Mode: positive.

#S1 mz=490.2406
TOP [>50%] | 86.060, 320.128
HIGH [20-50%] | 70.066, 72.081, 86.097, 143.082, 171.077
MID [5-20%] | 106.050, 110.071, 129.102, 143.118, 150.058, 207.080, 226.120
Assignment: Small ions: 171.077 C7H11N2O3+, 143.118 C7H15N2O+, 143.082 C6H11N2O2+, 129.102 C6H13N2O+, 110.071 C5H8N3+, 106.050 C3H8NO3+, 86.097 C5H12N+, 86.060 C4H8NO+, 72.081 C4H10N+, 70.066 C4H8N+. Possible markers: 86.097 (leucine or isoleucine immonium), 70.066 (proline immonium). Eluted at 4.7 min.

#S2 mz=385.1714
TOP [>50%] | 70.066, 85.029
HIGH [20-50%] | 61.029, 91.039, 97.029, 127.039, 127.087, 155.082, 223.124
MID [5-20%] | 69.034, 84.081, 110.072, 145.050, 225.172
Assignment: Small ions: 155.082 C7H11N2O2+, 145.050 C6H9O4+, 127.087 C6H11N2O+, 127.039 C6H7O3+, 110.072 C5H8N3+, 97.029 C5H5O2+, 91.039 C3H7O3+, 85.029 C4H5O2+, 84.081 C5H10N+, 70.066 C4H8N+, 69.034 C4H5O+, 61.029 C2H5O2+. Possible markers: 110.072 (histidine immonium), 70.066 (proline immonium). Eluted at 1.1 min.

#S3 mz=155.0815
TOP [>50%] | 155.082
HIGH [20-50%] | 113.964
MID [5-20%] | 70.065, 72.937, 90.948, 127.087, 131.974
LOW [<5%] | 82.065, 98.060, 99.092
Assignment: The ion is C7H11N2O2+. Eluted at 0.6 min.

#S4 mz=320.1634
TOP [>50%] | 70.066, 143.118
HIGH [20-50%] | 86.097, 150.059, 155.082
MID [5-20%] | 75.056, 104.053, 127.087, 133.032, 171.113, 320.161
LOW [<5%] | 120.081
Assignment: Ion C16H22N3O4+, likely [M+H]+ of C16H21N3O4; structure open. Estimated probability 0.71. Eluted at 3.4 min.
Candidates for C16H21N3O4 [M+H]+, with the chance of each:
  14% Pro-Gly-Phe, O=C(CNC(=O)C1CCCN1)NC(Cc1ccccc1)C(=O)O
  8% Phe-Pro-Gly, NC(Cc1ccccc1)C(=O)N1CCCC1C(=O)NCC(=O)O
  6% Gly-Pro-Phe, NCC(=O)N1CCCC1C(=O)NC(Cc1ccccc1)C(=O)O
  72% other
Annotated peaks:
  70.066 C4H8N+
  75.056 C2H7N2O+
  86.097 C5H12N+
  120.081 C8H10N+
  127.087 C6H11N2O+
  143.118 C7H15N2O+
  155.082 C7H11N2O2+
  171.113 C8H15N2O2+
  320.161 C16H22N3O4+ (precursor)

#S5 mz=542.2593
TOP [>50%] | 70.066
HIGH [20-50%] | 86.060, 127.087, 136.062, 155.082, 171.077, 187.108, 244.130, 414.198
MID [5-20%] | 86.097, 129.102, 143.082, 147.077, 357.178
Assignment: Best ion formula, uncertain: C22H36N7O9+. Estimated probability 0.56. Eluted at 1.5 min.
Annotated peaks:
  70.066 C4H8N+
  86.060 C4H8NO+
  86.097 C5H12N+
  127.087 C6H11N2O+
  129.102 C6H13N2O+
  136.062 C5H6N5+
  143.082 C6H11N2O2+
  147.077 C5H11N2O3+
  155.082 C7H11N2O2+
  171.077 C7H11N2O3+
  187.108 C8H15N2O3+
  357.178 C15H25N4O6+
  414.198 C17H28N5O7+

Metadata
Mass spectrometer: Q Exactive
Extract: C18 SPE, methanol-water (1:1)
Medium: PSB
Time: 0 h
Run type: medium control
Method: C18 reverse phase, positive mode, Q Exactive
Treatment: no food extract (control)
Data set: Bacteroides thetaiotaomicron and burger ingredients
